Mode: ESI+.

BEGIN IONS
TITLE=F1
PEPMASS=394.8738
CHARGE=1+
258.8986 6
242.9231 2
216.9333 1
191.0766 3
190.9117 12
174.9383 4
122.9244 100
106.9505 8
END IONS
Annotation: Likely inorganic or metal-containing ion. Estimated probability 0.80. tR 0.6 min.

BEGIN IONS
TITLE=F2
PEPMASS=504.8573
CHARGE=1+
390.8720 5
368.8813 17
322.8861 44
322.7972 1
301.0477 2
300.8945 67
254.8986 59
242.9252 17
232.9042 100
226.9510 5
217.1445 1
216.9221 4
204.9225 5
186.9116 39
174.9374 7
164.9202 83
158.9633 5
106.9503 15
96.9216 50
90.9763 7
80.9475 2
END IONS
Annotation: Likely inorganic or metal-containing ion. Estimated probability 0.80. tR 0.6 min.

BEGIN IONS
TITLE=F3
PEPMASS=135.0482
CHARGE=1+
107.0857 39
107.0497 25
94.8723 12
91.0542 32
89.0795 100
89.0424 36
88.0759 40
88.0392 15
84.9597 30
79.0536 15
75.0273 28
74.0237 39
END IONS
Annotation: Ion formula C4H8NO4+; adduct and structure open. The selected precursor is its M+1 isotope peak. tR 0.6 min.

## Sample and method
Source: Mus musculus
Mass spectrometer: Q Exactive HF
Study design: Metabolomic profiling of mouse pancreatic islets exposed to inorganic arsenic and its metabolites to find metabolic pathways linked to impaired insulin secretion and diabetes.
Sample metadata: material: pancreatic islets
Study: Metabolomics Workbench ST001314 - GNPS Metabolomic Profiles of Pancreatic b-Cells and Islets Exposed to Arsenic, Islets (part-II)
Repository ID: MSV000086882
